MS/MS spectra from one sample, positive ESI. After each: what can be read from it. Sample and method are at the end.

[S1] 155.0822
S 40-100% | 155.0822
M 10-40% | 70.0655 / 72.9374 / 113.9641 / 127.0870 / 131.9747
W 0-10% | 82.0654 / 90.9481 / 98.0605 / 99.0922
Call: Composition C7H11N2O2+; not identified further. Observed at 436 s.

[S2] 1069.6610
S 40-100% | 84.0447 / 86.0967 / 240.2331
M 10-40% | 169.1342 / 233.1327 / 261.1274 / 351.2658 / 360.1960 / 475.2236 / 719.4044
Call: Fragments with one fitting formula: 169.1342 C9H17N2O+, 86.0967 C5H12N+, 84.0447 C4H6NO+. Commonly read as 86.0967 (leucine or isoleucine immonium), 84.0447 (glutamate or glutamine fragment), though other structures fit. Observed at 438 s.

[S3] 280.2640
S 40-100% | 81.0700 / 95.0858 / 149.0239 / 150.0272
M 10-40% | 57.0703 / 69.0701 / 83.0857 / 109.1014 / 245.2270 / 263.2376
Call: Composition C18H34NO+; not identified further. Observed at 439 s.
Annotated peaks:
- 263.2376: C18H31O+
- 245.2270: C18H29+
- 109.1014: C8H13+
- 95.0858: C7H11+
- 83.0857: C6H11+
- 81.0700: C6H9+
- 69.0701: C5H9+
- 57.0703: C4H9+

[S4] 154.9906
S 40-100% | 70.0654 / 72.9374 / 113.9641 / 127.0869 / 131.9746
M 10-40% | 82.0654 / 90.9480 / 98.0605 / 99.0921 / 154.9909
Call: Reads as iron adduct ion (FeC4H7N2O+). Observed at 440 s.

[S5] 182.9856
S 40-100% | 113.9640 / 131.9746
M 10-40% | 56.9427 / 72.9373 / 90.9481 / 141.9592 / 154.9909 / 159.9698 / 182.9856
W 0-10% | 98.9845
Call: Likely inorganic or metal-containing ion. A better scan would help confirm this. Observed at 441 s.

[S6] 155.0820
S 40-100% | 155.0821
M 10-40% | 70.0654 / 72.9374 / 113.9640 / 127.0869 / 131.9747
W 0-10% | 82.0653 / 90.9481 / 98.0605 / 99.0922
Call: Composition C7H11N2O2+; not identified further. Observed at 441 s.

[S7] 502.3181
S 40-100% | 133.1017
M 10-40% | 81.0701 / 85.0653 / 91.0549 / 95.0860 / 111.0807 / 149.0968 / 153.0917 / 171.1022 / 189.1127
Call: [M+NH4]+ of C29H40O6; best candidate, uncertain: CCCc1ccc(C2OC(C(O)CO)C3OC(c4ccc(CCC)cc4)OC(CCC)C3O2)cc1. Observed at 443 s.
Chance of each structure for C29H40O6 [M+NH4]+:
- CCCc1ccc(C2OC(C(O)CO)C3OC(c4ccc(CCC)cc4)OC(CCC)C3O2)cc1 (58%)
- none of these (42%)
Annotated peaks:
- 189.1127: C9H17O4+
- 171.1022: C9H15O3+
- 153.0917: C9H13O2+
- 149.0968: C10H13O+
- 133.1017: C10H13+
- 111.0807: C7H11O+
- 95.0860: C7H11+
- 91.0549: C7H7+
- 85.0653: C5H9O+
- 81.0701: C6H9+

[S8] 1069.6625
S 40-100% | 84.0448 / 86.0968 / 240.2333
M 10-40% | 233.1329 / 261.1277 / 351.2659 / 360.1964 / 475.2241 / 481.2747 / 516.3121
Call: Fragments with one fitting formula: 86.0968 C5H12N+, 84.0448 C4H6NO+. Commonly read as 86.0968 (leucine or isoleucine immonium), 84.0448 (glutamate or glutamine fragment), though other structures fit. Observed at 444 s.

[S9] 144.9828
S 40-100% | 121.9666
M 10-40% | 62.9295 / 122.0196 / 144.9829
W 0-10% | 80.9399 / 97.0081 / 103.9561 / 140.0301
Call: Likely inorganic or metal-containing ion. Observed at 444 s.

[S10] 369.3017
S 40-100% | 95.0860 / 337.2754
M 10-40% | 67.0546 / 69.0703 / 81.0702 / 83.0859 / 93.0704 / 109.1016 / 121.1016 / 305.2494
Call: Ion formula probably C22H41O4+. Observed at 444 s.
Annotated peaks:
- 121.1016: C9H13+
- 109.1016: C8H13+
- 95.0860: C7H11+
- 93.0704: C7H9+
- 83.0859: C6H11+
- 81.0702: C6H9+
- 69.0703: C5H9+
- 67.0546: C5H7+

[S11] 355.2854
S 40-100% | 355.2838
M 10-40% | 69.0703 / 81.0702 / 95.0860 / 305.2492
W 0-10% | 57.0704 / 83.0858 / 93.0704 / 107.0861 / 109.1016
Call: Composition C21H39O4+; not identified further. Observed at 445 s.
Annotated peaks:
- 355.2838: C21H39O4+ (precursor)
- 109.1016: C8H13+
- 107.0861: C8H11+
- 95.0860: C7H11+
- 93.0704: C7H9+
- 83.0858: C6H11+
- 81.0702: C6H9+
- 69.0703: C5H9+
- 57.0704: C4H9+

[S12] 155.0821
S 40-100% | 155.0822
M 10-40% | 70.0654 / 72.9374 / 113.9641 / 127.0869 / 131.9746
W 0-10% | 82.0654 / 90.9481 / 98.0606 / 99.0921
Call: Composition C7H11N2O2+; not identified further. Observed at 447 s.

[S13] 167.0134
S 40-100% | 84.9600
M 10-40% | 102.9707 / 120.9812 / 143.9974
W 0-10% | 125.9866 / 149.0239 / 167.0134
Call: Likely inorganic or metal-containing ion. Observed at 448 s.

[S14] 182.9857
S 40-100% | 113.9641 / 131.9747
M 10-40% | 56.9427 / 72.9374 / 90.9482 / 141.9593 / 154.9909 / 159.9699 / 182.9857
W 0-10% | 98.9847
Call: Likely inorganic or metal-containing ion. A better scan would help confirm this. Observed at 448 s.

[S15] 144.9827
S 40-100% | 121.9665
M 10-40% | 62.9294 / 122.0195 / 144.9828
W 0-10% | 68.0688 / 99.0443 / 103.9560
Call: Likely inorganic or metal-containing ion. Observed at 450 s.

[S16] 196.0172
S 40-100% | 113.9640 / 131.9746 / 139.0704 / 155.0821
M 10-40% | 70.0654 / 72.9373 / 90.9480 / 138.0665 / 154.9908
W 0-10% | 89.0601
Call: Reads as iron adduct ion (FeC6H10N3O+). Observed at 450 s.

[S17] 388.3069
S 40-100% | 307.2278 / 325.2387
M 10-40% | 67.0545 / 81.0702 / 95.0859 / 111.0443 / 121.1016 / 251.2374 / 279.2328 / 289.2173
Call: C21H42NO5+; most likely C21H38O5 as [M+NH4]+. No structure assigned. Observed at 451 s.
Annotated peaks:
- 307.2278: C19H31O3+
- 289.2173: C19H29O2+
- 279.2328: C18H31O2+
- 251.2374: C17H31O+
- 121.1016: C9H13+
- 111.0443: C6H7O2+
- 95.0859: C7H11+
- 81.0702: C6H9+
- 67.0545: C5H7+

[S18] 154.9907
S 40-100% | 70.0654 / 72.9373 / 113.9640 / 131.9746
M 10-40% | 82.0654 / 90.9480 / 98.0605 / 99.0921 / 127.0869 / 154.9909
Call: Reads as iron adduct ion (FeC4H7N2O+). Observed at 451 s.

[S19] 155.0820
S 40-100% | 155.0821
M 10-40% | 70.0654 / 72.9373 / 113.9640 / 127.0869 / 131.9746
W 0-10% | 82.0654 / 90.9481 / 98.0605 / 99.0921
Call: Composition C7H11N2O2+; not identified further. Observed at 452 s.

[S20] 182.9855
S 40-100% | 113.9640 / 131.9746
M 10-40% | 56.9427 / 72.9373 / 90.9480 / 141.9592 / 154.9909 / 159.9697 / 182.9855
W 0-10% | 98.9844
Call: Likely inorganic or metal-containing ion. Observed at 455 s.

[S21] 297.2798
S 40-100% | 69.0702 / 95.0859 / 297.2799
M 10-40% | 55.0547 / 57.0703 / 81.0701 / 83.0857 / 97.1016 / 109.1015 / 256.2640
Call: Tentatively the lipid FA 18:1 methyl ester (C19H36O2, [M+H]+). Observed at 455 s.
Annotated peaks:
- 297.2799: C19H37O2+ (precursor)
- 109.1015: C8H13+
- 97.1016: C7H13+
- 95.0859: C7H11+
- 83.0857: C6H11+
- 81.0701: C6H9+
- 69.0702: C5H9+
- 57.0703: C4H9+
- 55.0547: C4H7+

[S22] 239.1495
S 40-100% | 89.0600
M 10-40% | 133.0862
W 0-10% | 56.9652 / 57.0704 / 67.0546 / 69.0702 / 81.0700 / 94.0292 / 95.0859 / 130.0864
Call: [M+H]+ of C10H22O6, probably pentaethylene glycol, OCCOCCOCCOCCOCCO. Likely class: Organooxygen compounds. Observed at 455 s.
Chance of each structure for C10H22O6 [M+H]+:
- pentaethylene glycol, OCCOCCOCCOCCOCCO (85%)
- none of these (15%)
Annotated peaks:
- 133.0862: C6H13O3+
- 95.0859: C7H11+
- 89.0600: C4H9O2+
- 81.0700: C6H9+
- 69.0702: C5H9+
- 67.0546: C5H7+
- 57.0704: C4H9+

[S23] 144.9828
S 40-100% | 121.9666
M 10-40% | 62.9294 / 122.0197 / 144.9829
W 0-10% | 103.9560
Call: Likely inorganic or metal-containing ion. Observed at 456 s.

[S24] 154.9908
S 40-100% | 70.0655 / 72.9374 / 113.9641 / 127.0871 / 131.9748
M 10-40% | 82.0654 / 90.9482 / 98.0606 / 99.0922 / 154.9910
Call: Reads as iron adduct ion (FeC4H7N2O+). Observed at 457 s.

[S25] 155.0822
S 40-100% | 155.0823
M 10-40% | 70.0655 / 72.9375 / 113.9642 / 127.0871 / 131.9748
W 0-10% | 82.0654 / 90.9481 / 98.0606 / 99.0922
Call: Composition C7H11N2O2+; not identified further. Observed at 457 s.

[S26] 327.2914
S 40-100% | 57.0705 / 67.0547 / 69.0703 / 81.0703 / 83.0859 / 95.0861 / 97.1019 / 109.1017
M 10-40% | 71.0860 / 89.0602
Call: Fragments with one fitting formula: 109.1017 C8H13+, 95.0861 C7H11+, 89.0602 C4H9O2+, 83.0859 C6H11+, 81.0703 C6H9+, 71.0860 C5H11+, 69.0703 C5H9+, 67.0547 C5H7+, 57.0705 C4H9+. Commonly read as 89.0602 (polyethylene glycol unit), though other structures fit. Observed at 459 s.

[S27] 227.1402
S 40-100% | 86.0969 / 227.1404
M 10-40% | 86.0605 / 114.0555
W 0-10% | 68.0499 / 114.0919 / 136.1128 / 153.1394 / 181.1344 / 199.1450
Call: Tentatively cyclo(L-Leu-L-4-Hyp), CC(C)CC1NC(=O)C2CC(O)CN2C1=O or a related isomer (C11H18N2O3, [M+H]+). Likely class: Carboxylic acids and derivatives. Observed at 460 s.
Chance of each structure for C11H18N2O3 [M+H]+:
- cyclo(L-Leu-L-4-Hyp), CC(C)CC1NC(=O)C2CC(O)CN2C1=O (11%)
- CC(C)CC1NC(=O)C2C(O)CCN2C1=O (6%)
- CCC(C)C1NC(=O)C2CC(O)CN2C1=O (5%)
- CCC(C)C1NC(=O)C2C(O)CCN2C1=O (5%)
- none of these (73%)
Annotated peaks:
- 227.1404: C11H19N2O3+ (precursor)
- 199.1450: C10H19N2O2+
- 181.1344: C10H17N2O+
- 153.1394: C9H17N2+
- 136.1128: C9H14N+
- 114.0919: C6H12NO+
- 114.0555: C5H8NO2+
- 86.0969: C5H12N+
- 86.0605: C4H8NO+
- 68.0499: C4H6N+

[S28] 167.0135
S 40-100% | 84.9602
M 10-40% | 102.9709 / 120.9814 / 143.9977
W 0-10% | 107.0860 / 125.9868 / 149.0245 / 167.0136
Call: Likely inorganic or metal-containing ion. Observed at 460 s.

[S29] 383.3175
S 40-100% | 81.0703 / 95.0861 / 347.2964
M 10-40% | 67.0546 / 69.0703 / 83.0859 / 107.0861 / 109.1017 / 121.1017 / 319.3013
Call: Mass differences fit 2 H2O to 347.2964, CH2O2 + H2O to 319.3013. Fragments with one fitting formula: 121.1017 C9H13+, 109.1017 C8H13+, 107.0861 C8H11+, 95.0861 C7H11+, 83.0859 C6H11+, 81.0703 C6H9+, 69.0703 C5H9+, 67.0546 C5H7+. Observed at 460 s.

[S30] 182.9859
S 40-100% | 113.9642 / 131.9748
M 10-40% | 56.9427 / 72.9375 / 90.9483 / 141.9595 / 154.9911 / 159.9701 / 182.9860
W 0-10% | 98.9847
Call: Likely inorganic or metal-containing ion. A better scan would help confirm this. Observed at 460 s.

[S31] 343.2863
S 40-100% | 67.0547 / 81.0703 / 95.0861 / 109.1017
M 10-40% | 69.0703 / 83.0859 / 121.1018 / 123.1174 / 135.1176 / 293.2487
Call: Tentatively Eicosanedioic acid, O=C(O)CCCCCCCCCCCCCCCCCCC(=O)O or a related isomer (C20H38O4, [M+H]+). Observed at 461 s.
Chance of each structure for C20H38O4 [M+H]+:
- Eicosanedioic acid, O=C(O)CCCCCCCCCCCCCCCCCCC(=O)O (42%)
- none of these (58%)
Annotated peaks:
- 293.2487: C19H33O2+
- 135.1176: C10H15+
- 123.1174: C9H15+
- 121.1018: C9H13+
- 109.1017: C8H13+
- 95.0861: C7H11+
- 83.0859: C6H11+
- 81.0703: C6H9+
- 69.0703: C5H9+
- 67.0547: C5H7+

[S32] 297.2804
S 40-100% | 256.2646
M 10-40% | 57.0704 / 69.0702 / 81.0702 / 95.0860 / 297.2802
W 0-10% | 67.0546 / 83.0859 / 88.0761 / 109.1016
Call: C19H37O2+; most likely C19H36O2 as [M+H]+. No structure assigned. Some main peaks are unassigned, so the spectrum may be mixed. Observed at 461 s.

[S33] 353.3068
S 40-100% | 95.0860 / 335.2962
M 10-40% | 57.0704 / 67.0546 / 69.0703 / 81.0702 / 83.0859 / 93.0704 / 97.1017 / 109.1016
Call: Composition C22H41O3+; not identified further. Observed at 461 s.
Annotated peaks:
- 109.1016: C8H13+
- 97.1017: C7H13+
- 95.0860: C7H11+
- 93.0704: C7H9+
- 83.0859: C6H11+
- 81.0702: C6H9+
- 69.0703: C5H9+
- 67.0546: C5H7+
- 57.0704: C4H9+

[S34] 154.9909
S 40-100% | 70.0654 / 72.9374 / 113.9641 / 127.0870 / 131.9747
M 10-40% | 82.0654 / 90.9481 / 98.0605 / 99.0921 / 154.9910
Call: Reads as iron adduct ion (FeC4H7N2O+). Observed at 462 s.

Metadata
Organism: Bacillus licheniformis
MS platform: Q Exactive Plus
Preparation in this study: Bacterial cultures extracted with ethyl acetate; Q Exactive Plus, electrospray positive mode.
Sample: extract: ethyl acetate; method: Q Exactive Plus, positive ESI; material: bacterial culture extract from marine coral isolate
Study: 18 Bacterial Strains 03092020
